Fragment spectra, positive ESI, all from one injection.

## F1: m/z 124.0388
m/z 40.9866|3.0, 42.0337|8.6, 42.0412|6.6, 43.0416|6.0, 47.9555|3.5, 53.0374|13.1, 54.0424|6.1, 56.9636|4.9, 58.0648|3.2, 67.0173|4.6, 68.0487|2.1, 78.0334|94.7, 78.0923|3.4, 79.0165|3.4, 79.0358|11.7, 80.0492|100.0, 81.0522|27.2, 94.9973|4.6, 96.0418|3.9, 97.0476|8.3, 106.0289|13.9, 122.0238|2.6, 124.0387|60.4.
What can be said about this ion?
[M+H]+ of C6H5NO2, probably nicotinic acid, O=C(O)c1cccnc1. Likely class: Pyridines and derivatives. This scan alone may not settle the call. Elutes at 118 s.
Candidates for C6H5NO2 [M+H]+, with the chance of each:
- nicotinic acid, O=C(O)c1cccnc1: 83%
- other: 17%
Peak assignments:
- 42.0337: C2H4N+ loss of C4H2O2
- 67.0173: C4H3O+ loss of C2H3NO
- 78.0334: C5H4N+ loss of CH2O2
- 80.0492: C5H6N+ loss of CO2
- 106.0289: C6H4NO+ loss of H2O
- 124.0387: precursor

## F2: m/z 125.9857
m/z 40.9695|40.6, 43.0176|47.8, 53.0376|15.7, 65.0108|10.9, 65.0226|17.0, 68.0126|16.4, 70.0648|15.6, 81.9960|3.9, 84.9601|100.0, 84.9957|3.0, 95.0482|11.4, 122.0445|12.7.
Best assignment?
Reads as inorganic or metal-containing ion. This scan alone may not settle the call. Elutes at 133 s.

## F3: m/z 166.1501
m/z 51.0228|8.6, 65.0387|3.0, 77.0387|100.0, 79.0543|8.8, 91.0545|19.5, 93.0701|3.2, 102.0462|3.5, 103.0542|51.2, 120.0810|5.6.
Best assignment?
Unassigned. Elutes at 135 s.

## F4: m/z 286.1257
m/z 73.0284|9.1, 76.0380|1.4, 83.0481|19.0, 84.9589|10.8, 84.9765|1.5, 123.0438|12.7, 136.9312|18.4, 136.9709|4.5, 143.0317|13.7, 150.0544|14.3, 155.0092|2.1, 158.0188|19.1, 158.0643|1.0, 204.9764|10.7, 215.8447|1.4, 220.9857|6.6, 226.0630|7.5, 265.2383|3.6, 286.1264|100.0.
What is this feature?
Likely formula C11H21NO6 ([M+Na]+, ion C11H21NNaO6+). Likely class: Organooxygen compounds. Another ion of the same compound would help confirm this. Elutes at 136 s.
Peak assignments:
- 73.0284: C3H5O2+
- 83.0481: C5H7O+
- 123.0438: C7H7O2+
- 143.0317: C4H8NaO4+
- 150.0544: C8H8NO2+
- 286.1264: precursor

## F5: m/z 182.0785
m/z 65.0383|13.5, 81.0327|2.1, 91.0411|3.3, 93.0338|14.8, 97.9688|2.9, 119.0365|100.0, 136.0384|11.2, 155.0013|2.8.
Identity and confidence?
Tentative composition C7H13NNaO3+. This scan alone may not settle the call. Some main peaks are unassigned, so the spectrum may be mixed. Elutes at 147 s.

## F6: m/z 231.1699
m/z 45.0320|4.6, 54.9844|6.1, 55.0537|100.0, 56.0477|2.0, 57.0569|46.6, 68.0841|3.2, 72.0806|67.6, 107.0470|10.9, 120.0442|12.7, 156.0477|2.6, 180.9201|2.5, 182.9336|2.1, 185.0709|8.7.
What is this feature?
[M+H]+ of C11H22N2O3; a weak lead is Valylleucine, CC(C)CC(NC(=O)C(N)C(C)C)C(=O)O or something close to it. Likely class: Carboxylic acids and derivatives. Elutes at 173 s.
Candidates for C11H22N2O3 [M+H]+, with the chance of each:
- Valylleucine, CC(C)CC(NC(=O)C(N)C(C)C)C(=O)O: 57%
- ValylIsoleucine, CCC(C)C(NC(=O)C(N)C(C)C)C(=O)O: 4%
- other: 39%
Peak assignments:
- 55.0537: C4H7+
- 72.0806: C4H10N+
- 120.0442: C7H6NO+

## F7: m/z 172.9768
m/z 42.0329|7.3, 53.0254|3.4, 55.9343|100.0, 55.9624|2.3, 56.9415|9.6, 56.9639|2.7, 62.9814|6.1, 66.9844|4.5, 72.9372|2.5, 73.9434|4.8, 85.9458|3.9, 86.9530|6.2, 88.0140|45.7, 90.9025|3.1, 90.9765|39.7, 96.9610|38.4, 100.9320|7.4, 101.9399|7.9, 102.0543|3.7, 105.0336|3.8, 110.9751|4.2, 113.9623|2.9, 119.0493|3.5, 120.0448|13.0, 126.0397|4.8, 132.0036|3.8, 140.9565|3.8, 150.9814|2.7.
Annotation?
Reads as inorganic or metal-containing ion. Elutes at 178 s.

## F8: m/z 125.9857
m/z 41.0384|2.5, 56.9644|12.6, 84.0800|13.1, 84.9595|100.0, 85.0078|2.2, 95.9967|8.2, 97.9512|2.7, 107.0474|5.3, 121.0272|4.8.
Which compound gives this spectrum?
Reads as inorganic or metal-containing ion. Elutes at 185 s.

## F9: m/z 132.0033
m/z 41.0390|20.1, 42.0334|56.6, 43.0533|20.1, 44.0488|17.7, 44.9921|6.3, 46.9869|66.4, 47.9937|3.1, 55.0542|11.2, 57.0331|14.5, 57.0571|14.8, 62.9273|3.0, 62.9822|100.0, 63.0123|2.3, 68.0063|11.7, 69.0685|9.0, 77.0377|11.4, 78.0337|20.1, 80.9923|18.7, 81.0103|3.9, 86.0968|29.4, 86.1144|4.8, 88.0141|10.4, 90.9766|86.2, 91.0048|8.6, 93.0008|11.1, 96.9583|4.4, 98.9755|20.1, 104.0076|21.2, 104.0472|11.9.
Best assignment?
Probably not a sample metabolite as such: salt cluster ion, C3H4NO2Na2+. Elutes at 189 s.

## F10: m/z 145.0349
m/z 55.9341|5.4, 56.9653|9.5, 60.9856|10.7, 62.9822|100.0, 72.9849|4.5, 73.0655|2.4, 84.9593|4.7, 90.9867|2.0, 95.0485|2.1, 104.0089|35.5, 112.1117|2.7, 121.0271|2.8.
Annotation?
Reads as inorganic or metal-containing ion. This scan alone may not settle the call. Elutes at 190 s.

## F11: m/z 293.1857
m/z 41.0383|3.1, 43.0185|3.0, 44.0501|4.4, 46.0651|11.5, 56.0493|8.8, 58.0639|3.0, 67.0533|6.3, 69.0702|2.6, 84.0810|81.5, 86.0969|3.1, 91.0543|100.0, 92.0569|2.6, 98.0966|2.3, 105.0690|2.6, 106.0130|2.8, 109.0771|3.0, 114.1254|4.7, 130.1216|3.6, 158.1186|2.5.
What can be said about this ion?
Tentative composition C16H25N2O3+. Elutes at 198 s.
Candidates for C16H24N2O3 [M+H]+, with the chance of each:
- CN(C)CCCCC(NC(=O)Cc1ccccc1)C(=O)O (in silico): 20%
- other: 80%
Peak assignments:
- 44.0501: C2H6N+
- 46.0651: C2H8N+
- 56.0493: C3H6N+
- 67.0533: C5H7+
- 84.0810: C5H10N+
- 91.0543: C7H7+

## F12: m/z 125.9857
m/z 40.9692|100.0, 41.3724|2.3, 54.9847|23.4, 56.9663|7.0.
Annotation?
Reads as inorganic or metal-containing ion. This scan alone may not settle the call. Elutes at 199 s.

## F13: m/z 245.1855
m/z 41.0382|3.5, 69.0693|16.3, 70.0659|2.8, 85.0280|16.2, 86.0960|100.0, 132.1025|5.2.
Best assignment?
[M+H]+ of C12H24N2O3; a weak lead is Leucylleucine, CC(C)CC(N)C(=O)NC(CC(C)C)C(=O)O or something close to it. Likely class: Carboxylic acids and derivatives. Elutes at 201 s.
Candidates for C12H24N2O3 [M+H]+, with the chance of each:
- Leucylleucine, CC(C)CC(N)C(=O)NC(CC(C)C)C(=O)O: 11%
- Isoleucylisoleucine, CCC(C)C(N)C(=O)NC(C(=O)O)C(C)CC: 6%
- H-Leu-Ile-OH, CCC(C)C(NC(=O)C(N)CC(C)C)C(=O)O: 6%
- H-Ile-Leu-OH, CCC(C)C(N)C(=O)NC(CC(C)C)C(=O)O: 3%
- other: 74%
Peak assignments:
- 69.0693: C5H9+
- 85.0280: C4H5O2+
- 86.0960: C5H12N+
- 132.1025: C6H14NO2+

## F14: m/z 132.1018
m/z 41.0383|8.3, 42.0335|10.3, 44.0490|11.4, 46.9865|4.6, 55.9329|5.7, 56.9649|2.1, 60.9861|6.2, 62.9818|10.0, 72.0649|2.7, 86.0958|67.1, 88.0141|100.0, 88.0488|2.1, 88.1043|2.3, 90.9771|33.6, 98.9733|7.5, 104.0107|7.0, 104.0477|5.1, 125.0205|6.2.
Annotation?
Likely formula C6H13NO2 ([M+H]+, ion C6H14NO2+). Some main peaks are unassigned, so the spectrum may be mixed. Elutes at 213 s.

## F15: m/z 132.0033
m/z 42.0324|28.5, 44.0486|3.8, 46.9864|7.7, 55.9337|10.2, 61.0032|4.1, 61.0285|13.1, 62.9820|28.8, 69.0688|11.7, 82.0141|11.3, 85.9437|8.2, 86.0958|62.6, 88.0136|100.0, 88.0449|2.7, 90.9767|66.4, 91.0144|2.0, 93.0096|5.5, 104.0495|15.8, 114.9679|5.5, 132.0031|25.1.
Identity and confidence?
Probably not a sample metabolite as such: salt cluster ion, C3H4NO2Na2+. This scan alone may not settle the call. Elutes at 220 s.

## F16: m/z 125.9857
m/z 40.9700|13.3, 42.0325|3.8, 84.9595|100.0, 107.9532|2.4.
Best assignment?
Reads as inorganic or metal-containing ion. Elutes at 224 s.

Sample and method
Organism or sample type: Aspergillus section Flavi
Instrument: Agilent Quadrupole Time-of-Flight LC/MS
Study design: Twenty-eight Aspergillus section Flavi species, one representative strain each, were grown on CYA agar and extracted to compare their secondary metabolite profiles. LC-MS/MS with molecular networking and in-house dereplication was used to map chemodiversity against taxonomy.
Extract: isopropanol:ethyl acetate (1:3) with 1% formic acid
Material: agar culture plugs
Medium: Czapek yeast agar (CYA)
Time: 7 days
Project: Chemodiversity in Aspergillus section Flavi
